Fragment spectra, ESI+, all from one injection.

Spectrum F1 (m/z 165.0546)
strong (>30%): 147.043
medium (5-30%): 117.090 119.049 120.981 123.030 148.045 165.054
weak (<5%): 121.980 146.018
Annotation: Composition C9H9O3+; not identified further. This scan alone may not settle the call. Confidence 0.98. Observed at 1.5 min.
Annotated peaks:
  119.049: C8H7O+
  147.043: C9H7O2+
  165.054: precursor

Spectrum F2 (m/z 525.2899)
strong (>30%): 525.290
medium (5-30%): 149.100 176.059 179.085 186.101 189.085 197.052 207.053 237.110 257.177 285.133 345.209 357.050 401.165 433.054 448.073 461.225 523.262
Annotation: Ion formula probably C22H46NaO12+. This ion alone may not settle the call. Observed at 2.3 min.

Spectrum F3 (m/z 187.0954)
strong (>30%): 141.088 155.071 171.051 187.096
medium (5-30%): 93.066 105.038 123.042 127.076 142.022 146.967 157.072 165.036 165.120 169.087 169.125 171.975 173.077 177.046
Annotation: Ion formula probably C9H15O4+. Observed at 2.5 min.

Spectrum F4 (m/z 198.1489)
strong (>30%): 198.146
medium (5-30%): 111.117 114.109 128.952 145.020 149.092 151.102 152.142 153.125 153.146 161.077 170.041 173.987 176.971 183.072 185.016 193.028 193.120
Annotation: Ion formula probably C11H20NO2+. The call may need more than this one scan. Observed at 3.1 min.

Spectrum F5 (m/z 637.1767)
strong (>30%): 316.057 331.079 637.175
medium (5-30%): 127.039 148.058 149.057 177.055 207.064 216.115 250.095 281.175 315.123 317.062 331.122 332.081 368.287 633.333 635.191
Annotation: Ion formula probably C29H33O16+. Confidence 0.80. Observed at 3.4 min.
Annotated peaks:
  127.039: C6H7O3+
  177.055: C10H9O3+
  207.064: C11H11O4+
  281.175: C16H25O4+
  315.123: C18H19O5+
  317.062: C16H13O7+
  331.079: C17H15O7+
  331.122: C11H23O11+
  637.175: precursor

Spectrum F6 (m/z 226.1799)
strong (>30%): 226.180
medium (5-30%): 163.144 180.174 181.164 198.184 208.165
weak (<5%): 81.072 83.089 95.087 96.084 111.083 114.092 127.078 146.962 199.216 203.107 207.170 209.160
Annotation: C13H24NO2+; most likely C13H23NO2 as [M+H]+. No structure assigned. Observed at 4.3 min.

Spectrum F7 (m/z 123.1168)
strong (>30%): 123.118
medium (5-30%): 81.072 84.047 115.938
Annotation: Composition C9H15+; not identified further. This scan alone may not settle the call. Observed at 5.3 min.

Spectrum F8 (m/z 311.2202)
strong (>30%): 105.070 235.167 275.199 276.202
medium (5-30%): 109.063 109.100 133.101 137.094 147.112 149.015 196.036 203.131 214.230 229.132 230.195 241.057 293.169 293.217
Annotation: Ion formula probably C18H31O4+. Much of the strong signal is not assigned to this ion. Observed at 6.0 min.

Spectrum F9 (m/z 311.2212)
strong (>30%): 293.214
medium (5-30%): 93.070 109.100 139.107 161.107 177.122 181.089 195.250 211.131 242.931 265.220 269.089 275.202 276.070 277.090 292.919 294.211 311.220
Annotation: C18H31O4+; most likely C18H30O4 as [M+H]+. No structure assigned. Observed at 6.9 min.

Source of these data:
Organism: Citrus sinensis
MS platform: maXis 4G
Study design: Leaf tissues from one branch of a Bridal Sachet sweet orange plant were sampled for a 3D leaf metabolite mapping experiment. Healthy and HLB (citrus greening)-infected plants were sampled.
This injection: material: leaf; extract: ethanol (100%)
Title: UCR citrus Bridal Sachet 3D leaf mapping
